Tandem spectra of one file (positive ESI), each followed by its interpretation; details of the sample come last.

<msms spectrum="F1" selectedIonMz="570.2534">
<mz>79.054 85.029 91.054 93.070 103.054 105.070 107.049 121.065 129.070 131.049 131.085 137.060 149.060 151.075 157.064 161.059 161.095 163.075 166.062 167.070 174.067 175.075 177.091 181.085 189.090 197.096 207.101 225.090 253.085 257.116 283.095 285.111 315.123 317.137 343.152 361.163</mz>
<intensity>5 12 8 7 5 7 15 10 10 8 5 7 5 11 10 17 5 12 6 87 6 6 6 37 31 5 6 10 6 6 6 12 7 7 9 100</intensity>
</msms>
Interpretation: [M+NH4]+ of C27H36O12; a weak lead is COc1cc(C2Oc3c(OC)cc(CCCO)cc3C2COC2OC(CO)C(O)C(O)C2O)cc(OC)c1O or something close to it. Likely class: 2-arylbenzofuran flavonoids. Confidence 0.52. Energy setting: 27.5.
Peaks: 79.054: C6H7+ | 85.029: C4H5O2+ | 91.054: C7H7+ | 93.070: C7H9+ | 103.054: C8H7+ | 105.070: C8H9+ | 107.049: C7H7O+ | 121.065: C8H9O+ | 129.070: C10H9+ | 131.049: C9H7O+ | 131.085: C10H11+ | 137.060: C8H9O2+ | 149.060: C9H9O2+ | 151.075: C9H11O2+ | 157.064: C11H9O+ | 161.059: C10H9O2+ | 161.095: C11H13O+ | 163.075: C10H11O2+ | 167.070: C9H11O3+ | 175.075: C11H11O2+ | 177.091: C11H13O2+ | 181.085: C10H13O3+ | 189.090: C12H13O2+ | 197.096: C14H13O+ | 207.101: C12H15O3+ | 225.090: C15H13O2+ | 253.085: C16H13O3+ | 257.116: C16H17O3+ | 283.095: C17H15O4+ | 315.123: C18H19O5+ | 317.137: C18H21O5+ | 361.163: C20H25O6+
Possible structures for C27H36O12 [M+NH4]+ (probability): COc1cc(C2Oc3c(OC)cc(CCCO)cc3C2COC2OC(CO)C(O)C(O)C2O)cc(OC)c1O, p=29% | not listed, p=71%

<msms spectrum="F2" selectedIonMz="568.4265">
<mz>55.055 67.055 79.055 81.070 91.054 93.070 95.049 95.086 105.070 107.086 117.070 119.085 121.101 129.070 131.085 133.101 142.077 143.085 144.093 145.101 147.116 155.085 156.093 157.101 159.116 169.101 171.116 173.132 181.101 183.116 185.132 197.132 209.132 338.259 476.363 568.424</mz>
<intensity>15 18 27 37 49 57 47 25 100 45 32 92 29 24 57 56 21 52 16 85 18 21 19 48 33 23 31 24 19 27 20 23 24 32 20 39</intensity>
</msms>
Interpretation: Small ions: 173.132 C13H17+, 171.116 C13H15+, 169.101 C13H13+, 159.116 C12H15+, 157.101 C12H13+, 155.085 C12H11+, 147.116 C11H15+, 145.101 C11H13+, 143.085 C11H11+, 133.101 C10H13+, 131.085 C10H11+, 129.070 C10H9+, 121.101 C9H13+, 119.085 C9H11+, 117.070 C9H9+, 107.086 C8H11+, 105.070 C8H9+, 95.086 C7H11+, 95.049 C6H7O+, 93.070 C7H9+, 91.054 C7H7+, 81.070 C6H9+, 79.055 C6H7+. Commonly read as 91.054 (benzyl or tropylium), though other structures fit. Ranked ion formulas (unconfirmed): C36H59NO2P+ (96% of fragment height). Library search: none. Energy setting: 27.5.

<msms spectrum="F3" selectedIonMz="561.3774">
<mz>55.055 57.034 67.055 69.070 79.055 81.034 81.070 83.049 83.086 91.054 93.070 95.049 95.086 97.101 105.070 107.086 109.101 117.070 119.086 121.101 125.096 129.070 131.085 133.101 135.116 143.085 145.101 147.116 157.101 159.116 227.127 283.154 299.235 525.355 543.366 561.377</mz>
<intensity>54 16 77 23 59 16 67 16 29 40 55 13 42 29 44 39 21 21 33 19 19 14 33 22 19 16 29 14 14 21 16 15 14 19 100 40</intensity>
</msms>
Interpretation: C33H53O7+; most likely C33H52O7 as [M+H]+. No structure assigned. Confidence 0.75. Energy setting: 27.5.
Peaks: 55.055: C4H7+ | 57.034: C3H5O+ | 67.055: C5H7+ | 69.070: C5H9+ | 79.055: C6H7+ | 81.034: C5H5O+ | 81.070: C6H9+ | 83.049: C5H7O+ | 83.086: C6H11+ | 91.054: C7H7+ | 93.070: C7H9+ | 95.049: C6H7O+ | 95.086: C7H11+ | 97.101: C7H13+ | 105.070: C8H9+ | 107.086: C8H11+ | 109.101: C8H13+ | 117.070: C9H9+ | 119.086: C9H11+ | 121.101: C9H13+ | 125.096: C8H13O+ | 129.070: C10H9+ | 131.085: C10H11+ | 133.101: C10H13+ | 135.116: C10H15+ | 143.085: C11H11+ | 145.101: C11H13+ | 147.116: C11H15+ | 157.101: C12H13+ | 159.116: C12H15+ | 227.127: C12H19O4+ | 283.154: C15H23O5+ | 525.355: C33H49O5+ (2 H2O lost) | 543.366: C33H51O6+ (H2O lost) | 561.377: C33H53O7+ (precursor)

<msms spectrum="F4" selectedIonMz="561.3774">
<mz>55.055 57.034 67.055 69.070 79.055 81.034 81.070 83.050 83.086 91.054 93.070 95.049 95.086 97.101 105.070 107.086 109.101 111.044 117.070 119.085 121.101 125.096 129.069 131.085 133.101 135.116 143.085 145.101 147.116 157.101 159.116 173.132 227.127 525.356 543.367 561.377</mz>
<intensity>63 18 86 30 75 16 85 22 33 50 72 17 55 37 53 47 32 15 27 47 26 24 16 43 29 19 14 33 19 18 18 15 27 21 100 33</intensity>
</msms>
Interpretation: C33H53O7+; most likely C33H52O7 as [M+H]+. No structure assigned. Confidence 0.76. Energy setting: 27.5.
Peaks: 55.055: C4H7+ | 57.034: C3H5O+ | 67.055: C5H7+ | 69.070: C5H9+ | 79.055: C6H7+ | 81.034: C5H5O+ | 81.070: C6H9+ | 83.050: C5H7O+ | 83.086: C6H11+ | 91.054: C7H7+ | 93.070: C7H9+ | 95.049: C6H7O+ | 95.086: C7H11+ | 97.101: C7H13+ | 105.070: C8H9+ | 107.086: C8H11+ | 109.101: C8H13+ | 111.044: C6H7O2+ | 117.070: C9H9+ | 119.085: C9H11+ | 121.101: C9H13+ | 125.096: C8H13O+ | 129.069: C10H9+ | 131.085: C10H11+ | 133.101: C10H13+ | 135.116: C10H15+ | 143.085: C11H11+ | 145.101: C11H13+ | 147.116: C11H15+ | 157.101: C12H13+ | 159.116: C12H15+ | 173.132: C13H17+ | 525.356: C33H49O5+ (2 H2O lost) | 543.367: C33H51O6+ (H2O lost) | 561.377: C33H53O7+ (precursor)

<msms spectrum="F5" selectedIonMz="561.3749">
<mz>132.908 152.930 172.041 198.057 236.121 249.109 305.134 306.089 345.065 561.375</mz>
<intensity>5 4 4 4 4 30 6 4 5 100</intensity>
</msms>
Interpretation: Best ion formula, uncertain: C31H54NaO7+. Energy setting: 27.5.

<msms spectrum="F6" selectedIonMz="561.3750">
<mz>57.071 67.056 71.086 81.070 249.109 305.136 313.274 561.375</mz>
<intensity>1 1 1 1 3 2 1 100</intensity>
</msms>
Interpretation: Best ion formula, uncertain: C31H54NaO7+. Confidence 0.69. Energy setting: 27.5.
Peaks: 57.071: C4H9+ | 71.086: C5H11+ | 81.070: C6H9+ | 249.109: C12H18NaO4+ | 305.136: C15H22NaO5+ | 313.274: C19H37O3+ | 561.375: C31H54NaO7+ (precursor)

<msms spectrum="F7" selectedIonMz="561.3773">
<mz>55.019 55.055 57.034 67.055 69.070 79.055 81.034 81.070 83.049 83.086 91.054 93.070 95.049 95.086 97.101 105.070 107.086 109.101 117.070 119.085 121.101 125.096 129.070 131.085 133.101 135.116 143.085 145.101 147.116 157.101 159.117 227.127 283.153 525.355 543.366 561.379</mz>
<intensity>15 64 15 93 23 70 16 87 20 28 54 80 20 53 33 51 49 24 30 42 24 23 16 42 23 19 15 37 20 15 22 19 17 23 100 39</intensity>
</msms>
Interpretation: C33H53O7+; most likely C33H52O7 as [M+H]+. No structure assigned. Confidence 0.76. Energy setting: 27.5.
Peaks: 55.019: C3H3O+ | 55.055: C4H7+ | 57.034: C3H5O+ | 67.055: C5H7+ | 69.070: C5H9+ | 79.055: C6H7+ | 81.034: C5H5O+ | 81.070: C6H9+ | 83.049: C5H7O+ | 83.086: C6H11+ | 91.054: C7H7+ | 93.070: C7H9+ | 95.049: C6H7O+ | 95.086: C7H11+ | 97.101: C7H13+ | 105.070: C8H9+ | 107.086: C8H11+ | 109.101: C8H13+ | 117.070: C9H9+ | 119.085: C9H11+ | 121.101: C9H13+ | 125.096: C8H13O+ | 129.070: C10H9+ | 131.085: C10H11+ | 133.101: C10H13+ | 135.116: C10H15+ | 143.085: C11H11+ | 145.101: C11H13+ | 147.116: C11H15+ | 157.101: C12H13+ | 159.117: C12H15+ | 227.127: C12H19O4+ | 283.153: C15H23O5+ | 543.366: C33H51O6+ (H2O lost) | 561.379: C33H53O7+ (precursor)

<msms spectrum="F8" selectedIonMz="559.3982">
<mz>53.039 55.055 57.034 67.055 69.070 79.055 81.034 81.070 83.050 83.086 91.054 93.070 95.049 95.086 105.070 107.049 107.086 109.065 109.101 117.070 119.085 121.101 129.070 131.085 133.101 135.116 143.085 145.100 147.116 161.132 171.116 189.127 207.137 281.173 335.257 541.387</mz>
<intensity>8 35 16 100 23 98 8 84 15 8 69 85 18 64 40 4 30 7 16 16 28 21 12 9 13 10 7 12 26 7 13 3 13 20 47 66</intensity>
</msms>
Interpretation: Best ion formula, uncertain: C34H55O6+. Confidence 0.81. Energy setting: 27.5.
Peaks: 53.039: C4H5+ | 55.055: C4H7+ | 57.034: C3H5O+ | 67.055: C5H7+ | 69.070: C5H9+ | 79.055: C6H7+ | 81.034: C5H5O+ | 81.070: C6H9+ | 83.050: C5H7O+ | 83.086: C6H11+ | 91.054: C7H7+ | 93.070: C7H9+ | 95.049: C6H7O+ | 95.086: C7H11+ | 105.070: C8H9+ | 107.086: C8H11+ | 109.065: C7H9O+ | 109.101: C8H13+ | 117.070: C9H9+ | 119.085: C9H11+ | 121.101: C9H13+ | 129.070: C10H9+ | 131.085: C10H11+ | 133.101: C10H13+ | 135.116: C10H15+ | 143.085: C11H11+ | 145.100: C11H13+ | 147.116: C11H15+ | 161.132: C12H17+ | 171.116: C13H15+ | 335.257: C21H35O3+ | 541.387: C34H53O5+ (H2O lost)

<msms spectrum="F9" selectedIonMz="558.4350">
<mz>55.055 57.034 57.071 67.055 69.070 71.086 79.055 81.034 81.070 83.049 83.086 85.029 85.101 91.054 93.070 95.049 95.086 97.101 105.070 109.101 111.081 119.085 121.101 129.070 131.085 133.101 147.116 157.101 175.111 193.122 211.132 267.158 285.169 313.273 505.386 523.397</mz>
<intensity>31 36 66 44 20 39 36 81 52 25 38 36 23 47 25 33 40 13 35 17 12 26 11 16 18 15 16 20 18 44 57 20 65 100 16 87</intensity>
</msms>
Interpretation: Best ion formula, uncertain: C31H60NO7+. Energy setting: 27.5.
Peaks: 55.055: C4H7+ | 57.034: C3H5O+ | 57.071: C4H9+ | 67.055: C5H7+ | 69.070: C5H9+ | 71.086: C5H11+ | 79.055: C6H7+ | 81.034: C5H5O+ | 81.070: C6H9+ | 83.049: C5H7O+ | 83.086: C6H11+ | 85.029: C4H5O2+ | 85.101: C6H13+ | 91.054: C7H7+ | 93.070: C7H9+ | 95.049: C6H7O+ | 95.086: C7H11+ | 97.101: C7H13+ | 105.070: C8H9+ | 109.101: C8H13+ | 111.081: C7H11O+ | 119.085: C9H11+ | 121.101: C9H13+ | 129.070: C10H9+ | 131.085: C10H11+ | 133.101: C10H13+ | 147.116: C11H15+ | 157.101: C12H13+ | 175.111: C12H15O+ | 193.122: C12H17O2+ | 211.132: C12H19O3+ | 267.158: C15H23O4+ | 285.169: C15H25O5+ | 313.273: C19H37O3+ | 505.386: C31H53O5+ (2 H2O + NH3 lost) | 523.397: C31H55O6+ (H2O + NH3 lost)

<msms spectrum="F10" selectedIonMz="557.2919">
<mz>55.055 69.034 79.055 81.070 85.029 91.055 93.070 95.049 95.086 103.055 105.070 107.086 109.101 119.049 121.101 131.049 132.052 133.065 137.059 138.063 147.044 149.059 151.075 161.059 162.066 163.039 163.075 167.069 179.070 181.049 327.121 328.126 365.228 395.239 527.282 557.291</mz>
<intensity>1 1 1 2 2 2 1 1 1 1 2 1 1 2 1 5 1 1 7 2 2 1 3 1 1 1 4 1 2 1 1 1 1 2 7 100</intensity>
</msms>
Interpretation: Neutral losses: CH2O to 527.282, C6H10O5 to 395.239. Small ions: 121.101 C9H13+, 109.101 C8H13+, 107.086 C8H11+, 105.070 C8H9+, 103.055 C8H7+, 95.086 C7H11+, 95.049 C6H7O+, 93.070 C7H9+, 91.055 C7H7+, 85.029 C4H5O2+, 81.070 C6H9+, 69.034 C4H5O+. Commonly read as 91.055 (benzyl or tropylium), though other structures fit. Ranked ion formulas (unconfirmed): C26H46NaO11+ (92% of fragment height); C32H45O6S+ (92% of fragment height). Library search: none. Energy setting: 27.5.

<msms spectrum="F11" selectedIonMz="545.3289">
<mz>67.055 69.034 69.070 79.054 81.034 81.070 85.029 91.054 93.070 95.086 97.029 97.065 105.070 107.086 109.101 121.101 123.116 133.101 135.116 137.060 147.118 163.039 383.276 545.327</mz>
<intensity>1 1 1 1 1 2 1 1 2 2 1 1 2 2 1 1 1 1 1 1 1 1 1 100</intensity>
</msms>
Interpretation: Best ion formula, uncertain: C26H50NaO10+. The call may need more than this one scan. Confidence 0.62. Energy setting: 27.5.
Peaks: 67.055: C5H7+ | 69.034: C4H5O+ | 69.070: C5H9+ | 79.054: C6H7+ | 81.034: C5H5O+ | 81.070: C6H9+ | 85.029: C4H5O2+ | 91.054: C7H7+ | 93.070: C7H9+ | 95.086: C7H11+ | 97.029: C5H5O2+ | 97.065: C6H9O+ | 105.070: C8H9+ | 107.086: C8H11+ | 109.101: C8H13+ | 121.101: C9H13+ | 123.116: C9H15+ | 133.101: C10H13+ | 135.116: C10H15+ | 137.060: C8H9O2+ | 147.118: C11H15+ | 163.039: C9H7O3+ | 383.276: C20H40NaO5+ | 545.327: C26H50NaO10+ (precursor)
Possible structures for C26H50O10 [M+Na]+ (probability): CCCCCCCCCCCC(=O)OCCOCCOCCOCCOCCOCCOCC(=O)O, p=34% | not listed, p=66%

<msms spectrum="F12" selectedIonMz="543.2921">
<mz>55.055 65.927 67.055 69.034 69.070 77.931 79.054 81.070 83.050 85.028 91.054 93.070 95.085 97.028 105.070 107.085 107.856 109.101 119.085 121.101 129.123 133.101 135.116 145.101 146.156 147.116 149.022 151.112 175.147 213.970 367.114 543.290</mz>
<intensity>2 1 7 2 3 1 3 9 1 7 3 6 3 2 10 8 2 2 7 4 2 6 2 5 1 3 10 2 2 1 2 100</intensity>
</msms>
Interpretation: Small ions: 151.112 C10H15O+, 145.101 C11H13+, 133.101 C10H13+, 121.101 C9H13+, 119.085 C9H11+, 109.101 C8H13+, 107.085 C8H11+, 105.070 C8H9+, 97.028 C5H5O2+, 95.085 C7H11+, 93.070 C7H9+, 91.054 C7H7+, 85.028 C4H5O2+, 83.050 C5H7O+, 81.070 C6H9+, 79.054 C6H7+, 69.070 C5H9+, 69.034 C4H5O+, 67.055 C5H7+. Commonly read as 91.054 (benzyl or tropylium), though other structures fit. Formula: undetermined. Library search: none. Energy setting: 27.5.

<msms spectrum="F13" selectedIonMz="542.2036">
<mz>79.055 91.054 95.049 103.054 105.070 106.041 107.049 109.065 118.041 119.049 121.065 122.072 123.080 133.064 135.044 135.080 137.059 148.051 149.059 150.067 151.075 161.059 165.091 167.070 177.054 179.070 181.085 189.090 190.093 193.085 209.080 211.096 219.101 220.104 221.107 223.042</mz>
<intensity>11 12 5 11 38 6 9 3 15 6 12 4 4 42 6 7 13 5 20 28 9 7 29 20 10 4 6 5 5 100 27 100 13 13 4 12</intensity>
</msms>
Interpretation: Best ion formula, uncertain: C25H36NO10S+. Confidence 0.81. Energy setting: 27.5.
Peaks: 79.055: C6H7+ | 91.054: C7H7+ | 95.049: C6H7O+ | 103.054: C8H7+ | 105.070: C8H9+ | 107.049: C7H7O+ | 118.041: C8H6O+• | 119.049: C8H7O+ | 121.065: C8H9O+ | 123.080: C8H11O+ | 133.064: C9H9O+ | 135.044: C8H7O2+ | 135.080: C9H11O+ | 137.059: C8H9O2+ | 149.059: C9H9O2+ | 150.067: C9H10O2+• | 151.075: C9H11O2+ | 161.059: C10H9O2+ | 165.091: C10H13O2+ | 167.070: C9H11O3+ | 177.054: C10H9O3+ | 181.085: C10H13O3+ | 189.090: C12H13O2+ | 193.085: C11H13O3+ | 209.080: C11H13O4+ | 211.096: C11H15O4+ | 219.101: C13H15O3+ | 223.042: C11H11O3S+

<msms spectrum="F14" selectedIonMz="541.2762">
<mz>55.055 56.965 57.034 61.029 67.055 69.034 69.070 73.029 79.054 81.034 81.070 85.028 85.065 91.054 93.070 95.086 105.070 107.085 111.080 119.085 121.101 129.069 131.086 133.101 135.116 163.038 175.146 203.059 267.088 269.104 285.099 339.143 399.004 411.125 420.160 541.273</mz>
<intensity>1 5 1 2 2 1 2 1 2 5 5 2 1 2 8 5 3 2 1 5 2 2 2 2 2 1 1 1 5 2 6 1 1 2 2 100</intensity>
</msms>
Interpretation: Small ions: 133.101 C10H13+, 131.086 C10H11+, 129.069 C10H9+, 121.101 C9H13+, 119.085 C9H11+, 111.080 C7H11O+, 107.085 C8H11+, 105.070 C8H9+, 95.086 C7H11+, 93.070 C7H9+, 91.054 C7H7+, 85.065 C5H9O+, 85.028 C4H5O2+, 81.070 C6H9+, 81.034 C5H5O+, 79.054 C6H7+, 73.029 C3H5O2+, 69.070 C5H9+, 69.034 C4H5O+, 67.055 C5H7+, 61.029 C2H5O2+. Commonly read as 91.054 (benzyl or tropylium), though other structures fit. Formula: undetermined. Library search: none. Energy setting: 27.5.

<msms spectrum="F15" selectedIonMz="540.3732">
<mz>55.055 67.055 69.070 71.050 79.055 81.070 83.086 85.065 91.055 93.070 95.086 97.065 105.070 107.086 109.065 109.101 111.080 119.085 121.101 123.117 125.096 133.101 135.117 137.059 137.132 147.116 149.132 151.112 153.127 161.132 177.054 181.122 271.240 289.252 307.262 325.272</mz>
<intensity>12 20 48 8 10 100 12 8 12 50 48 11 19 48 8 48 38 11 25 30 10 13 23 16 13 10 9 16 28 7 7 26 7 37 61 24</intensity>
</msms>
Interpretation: Ranked ion formulas (unconfirmed): C26H54NO10+ (79% of fragment height). Top candidate: [M+NH4]+ of C26H50O10. If C26H54NO10+: assigned ions: 289.252 C20H33O+, 181.122 C11H17O2+, 177.054 C10H9O3+, 161.132 C12H17+, 153.127 C10H17O+, 151.112 C10H15O+, 149.132 C11H17+, 147.116 C11H15+, 137.132 C10H17+, 137.059 C8H9O2+, 135.117 C10H15+, 133.101 C10H13+, 125.096 C8H13O+, 123.117 C9H15+, 121.101 C9H13+, 119.085 C9H11+, 111.080 C7H11O+, 109.101 C8H13+, 109.065 C7H9O+, 107.086 C8H11+, 105.070 C8H9+, 97.065 C6H9O+, 95.086 C7H11+, 93.070 C7H9+, 91.055 C7H7+, 85.065 C5H9O+, 83.086 C6H11+, 81.070 C6H9+, 79.055 C6H7+, 71.050 C4H7O+, 69.070 C5H9+, 67.055 C5H7+, 55.055 C4H7+. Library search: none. Energy setting: 27.5.

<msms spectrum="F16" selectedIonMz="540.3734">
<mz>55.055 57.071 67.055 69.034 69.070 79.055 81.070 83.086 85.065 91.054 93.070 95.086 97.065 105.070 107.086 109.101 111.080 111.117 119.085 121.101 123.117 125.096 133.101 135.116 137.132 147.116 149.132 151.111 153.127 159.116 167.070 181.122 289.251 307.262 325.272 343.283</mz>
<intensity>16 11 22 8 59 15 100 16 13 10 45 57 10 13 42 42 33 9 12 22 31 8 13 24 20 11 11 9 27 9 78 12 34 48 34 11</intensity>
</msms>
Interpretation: Small ions: 153.127 C10H17O+, 149.132 C11H17+, 147.116 C11H15+, 137.132 C10H17+, 135.116 C10H15+, 133.101 C10H13+, 125.096 C8H13O+, 123.117 C9H15+, 121.101 C9H13+, 119.085 C9H11+, 111.117 C8H15+, 111.080 C7H11O+, 109.101 C8H13+, 107.086 C8H11+, 105.070 C8H9+, 97.065 C6H9O+, 95.086 C7H11+, 93.070 C7H9+, 91.054 C7H7+, 85.065 C5H9O+, 83.086 C6H11+, 81.070 C6H9+, 79.055 C6H7+, 69.034 C4H5O+. Formula: undetermined. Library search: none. Energy setting: 27.5.

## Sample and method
Organism listed for the study: Nerium oleander
Instrument: Q Exactive
Dataset: Reference metabolome of Nerium oleander, several tissues, redundant spectra removed
